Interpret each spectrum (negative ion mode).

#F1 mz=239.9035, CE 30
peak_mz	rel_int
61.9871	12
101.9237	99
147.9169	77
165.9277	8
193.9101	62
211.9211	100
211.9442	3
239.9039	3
Reads as inorganic or metal-containing ion. Confidence 0.80. RT = 120 s

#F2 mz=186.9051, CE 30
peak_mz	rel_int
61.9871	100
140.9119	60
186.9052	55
Reads as inorganic or metal-containing ion. Confidence 0.80. RT = 124 s

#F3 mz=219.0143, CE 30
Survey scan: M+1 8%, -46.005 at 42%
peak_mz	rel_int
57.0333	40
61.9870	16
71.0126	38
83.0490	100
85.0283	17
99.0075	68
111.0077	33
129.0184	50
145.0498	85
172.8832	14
Best ion formula, uncertain: C7H7O8-. Confidence 0.62. RT = 114 s.
Peaks:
57.0333: C3H5O-
71.0126: C3H3O2-
85.0283: C4H5O2-
99.0075: C4H3O3-
111.0077: C5H3O3-
129.0184: C5H5O4-

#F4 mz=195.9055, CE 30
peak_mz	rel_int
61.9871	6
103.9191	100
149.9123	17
Reads as inorganic or metal-containing ion. Confidence 0.80. RT = 121 s

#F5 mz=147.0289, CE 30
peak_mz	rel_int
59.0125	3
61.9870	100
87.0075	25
Best ion formula, uncertain: C5H7O5-. Much of the strong signal is not assigned to this ion. The spectrum may be mixed. RT = 127 s

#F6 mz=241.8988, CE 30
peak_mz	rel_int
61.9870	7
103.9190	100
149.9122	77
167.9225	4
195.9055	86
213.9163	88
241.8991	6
Reads as inorganic or metal-containing ion. Confidence 0.80. RT = 122 s

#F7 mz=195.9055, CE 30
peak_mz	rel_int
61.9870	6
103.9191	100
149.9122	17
Reads as inorganic or metal-containing ion. Confidence 0.80. RT = 124 s

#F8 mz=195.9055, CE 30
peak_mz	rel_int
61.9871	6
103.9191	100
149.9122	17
Reads as inorganic or metal-containing ion. Confidence 0.80. RT = 117 s

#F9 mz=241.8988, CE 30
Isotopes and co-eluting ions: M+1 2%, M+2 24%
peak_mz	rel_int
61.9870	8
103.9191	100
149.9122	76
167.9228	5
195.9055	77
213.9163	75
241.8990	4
Reads as inorganic or metal-containing ion. Confidence 0.80. RT = 129 s

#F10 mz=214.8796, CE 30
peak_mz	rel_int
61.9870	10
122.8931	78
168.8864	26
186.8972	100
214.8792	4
Reads as inorganic or metal-containing ion. Confidence 0.80. RT = 118 s

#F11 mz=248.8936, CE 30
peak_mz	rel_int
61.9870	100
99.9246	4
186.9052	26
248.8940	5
Reads as inorganic or metal-containing ion. Confidence 0.80. RT = 122 s

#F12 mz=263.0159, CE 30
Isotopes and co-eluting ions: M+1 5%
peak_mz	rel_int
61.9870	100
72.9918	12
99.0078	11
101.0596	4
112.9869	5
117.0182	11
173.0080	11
Best ion formula, uncertain: C7H7N2O9-. Confidence 0.70. RT = 115 s.
Peaks:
72.9918: C2HO3-
99.0078: C4H3O3-
112.9869: C4HO4-
117.0182: C4H5O4-
173.0080: C6H5O6-

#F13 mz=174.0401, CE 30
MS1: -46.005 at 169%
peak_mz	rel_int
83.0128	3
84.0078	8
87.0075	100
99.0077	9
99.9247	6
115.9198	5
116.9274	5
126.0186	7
Best ion formula, uncertain: C6H8NO5-. Confidence 0.67. RT = 123 s.
Peaks:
84.0078: C3H2NO2-
87.0075: C3H3O3-
99.0077: C4H3O3-
126.0186: C5H4NO3-

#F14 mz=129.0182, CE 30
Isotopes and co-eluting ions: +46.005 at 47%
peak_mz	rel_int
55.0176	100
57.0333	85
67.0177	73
Best ion formula, uncertain: C5H5O4-. Confidence 0.87. RT = 120 s.
Peaks:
55.0176: C3H3O-
57.0333: C3H5O-
67.0177: C4H3O-

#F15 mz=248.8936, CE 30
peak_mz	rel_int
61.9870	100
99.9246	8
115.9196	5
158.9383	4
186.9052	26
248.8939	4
Reads as inorganic or metal-containing ion. Confidence 0.80. RT = 119 s

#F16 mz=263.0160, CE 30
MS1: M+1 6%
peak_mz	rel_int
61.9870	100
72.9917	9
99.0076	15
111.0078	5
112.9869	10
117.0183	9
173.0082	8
Best ion formula, uncertain: C7H7N2O9-. Confidence 0.70. RT = 125 s.
Peaks:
72.9917: C2HO3-
99.0076: C4H3O3-
111.0078: C5H3O3-
112.9869: C4HO4-
117.0183: C4H5O4-
173.0082: C6H5O6-

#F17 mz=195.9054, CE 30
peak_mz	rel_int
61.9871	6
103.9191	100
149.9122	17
Reads as inorganic or metal-containing ion. Confidence 0.80. RT = 128 s

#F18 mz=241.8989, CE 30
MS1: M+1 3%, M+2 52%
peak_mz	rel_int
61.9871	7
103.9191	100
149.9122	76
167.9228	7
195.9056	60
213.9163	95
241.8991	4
Reads as inorganic or metal-containing ion. Confidence 0.80. RT = 115 s

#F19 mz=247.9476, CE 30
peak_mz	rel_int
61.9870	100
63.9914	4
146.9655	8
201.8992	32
Reads as inorganic or metal-containing ion. Confidence 0.80. RT = 128 s

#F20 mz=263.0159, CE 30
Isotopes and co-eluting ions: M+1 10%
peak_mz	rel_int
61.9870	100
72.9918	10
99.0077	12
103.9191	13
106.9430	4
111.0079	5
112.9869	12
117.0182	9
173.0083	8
Best ion formula, uncertain: C7H7N2O9-. Confidence 0.70. RT = 129 s.
Peaks:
72.9918: C2HO3-
99.0077: C4H3O3-
111.0079: C5H3O3-
112.9869: C4HO4-
117.0182: C4H5O4-
173.0083: C6H5O6-

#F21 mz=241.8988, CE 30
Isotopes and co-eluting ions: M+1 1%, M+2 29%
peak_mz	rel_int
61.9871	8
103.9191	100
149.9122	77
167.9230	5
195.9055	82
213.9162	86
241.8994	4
Reads as inorganic or metal-containing ion. Confidence 0.80. RT = 119 s

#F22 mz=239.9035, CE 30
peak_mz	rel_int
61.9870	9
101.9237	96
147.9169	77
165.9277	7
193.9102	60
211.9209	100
Reads as inorganic or metal-containing ion. Confidence 0.80. RT = 124 s

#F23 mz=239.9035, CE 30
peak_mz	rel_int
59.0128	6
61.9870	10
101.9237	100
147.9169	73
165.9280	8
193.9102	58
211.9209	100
Reads as inorganic or metal-containing ion. Confidence 0.80. RT = 128 s

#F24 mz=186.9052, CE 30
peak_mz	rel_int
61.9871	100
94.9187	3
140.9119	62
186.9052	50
Reads as inorganic or metal-containing ion. Confidence 0.80. RT = 127 s

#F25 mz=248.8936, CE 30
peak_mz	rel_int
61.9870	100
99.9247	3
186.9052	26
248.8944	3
Reads as inorganic or metal-containing ion. Confidence 0.80. RT = 126 s

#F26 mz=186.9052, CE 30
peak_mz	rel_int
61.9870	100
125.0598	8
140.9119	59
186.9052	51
Reads as inorganic or metal-containing ion. Confidence 0.80. RT = 120 s

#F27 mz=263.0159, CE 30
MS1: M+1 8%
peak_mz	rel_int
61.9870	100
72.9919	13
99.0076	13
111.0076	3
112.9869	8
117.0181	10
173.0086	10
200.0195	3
Best ion formula, uncertain: C7H7N2O9-. Confidence 0.70. RT = 118 s.
Peaks:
72.9919: C2HO3-
99.0076: C4H3O3-
112.9869: C4HO4-
117.0181: C4H5O4-
173.0086: C6H5O6-

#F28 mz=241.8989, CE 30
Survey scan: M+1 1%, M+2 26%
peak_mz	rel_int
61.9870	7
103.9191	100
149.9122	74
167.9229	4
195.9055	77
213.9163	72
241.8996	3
Reads as inorganic or metal-containing ion. Confidence 0.80. RT = 125 s

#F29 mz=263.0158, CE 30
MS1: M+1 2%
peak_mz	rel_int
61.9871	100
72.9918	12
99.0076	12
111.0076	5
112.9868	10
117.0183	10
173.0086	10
Best ion formula, uncertain: C7H7N2O9-. Confidence 0.70. RT = 121 s.
Peaks:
72.9918: C2HO3-
99.0076: C4H3O3-
111.0076: C5H3O3-
112.9868: C4HO4-
117.0183: C4H5O4-
173.0086: C6H5O6-

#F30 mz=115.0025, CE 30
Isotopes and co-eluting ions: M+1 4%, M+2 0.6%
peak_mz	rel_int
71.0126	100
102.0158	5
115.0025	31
[M-H]- of C4H4O4; best candidate, uncertain: Fumaric acid, O=C(O)C=CC(=O)O. A better scan would help confirm this. Confidence 0.62. RT = 116 s.
Chance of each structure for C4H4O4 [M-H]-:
Fumaric acid, O=C(O)C=CC(=O)O (62%)
something else (38%)
Peaks:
71.0126: C3H3O2-
115.0025: C4H3O4- precursor

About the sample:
Organism or sample type: Arabidopsis thaliana
Instrument: Thermo Q Exactive HF hybrid Orbitrap
Material: plant tissue
Method: HILIC amide, negative mode
Project: Arabidopsis Nit1 knockout metabolomics
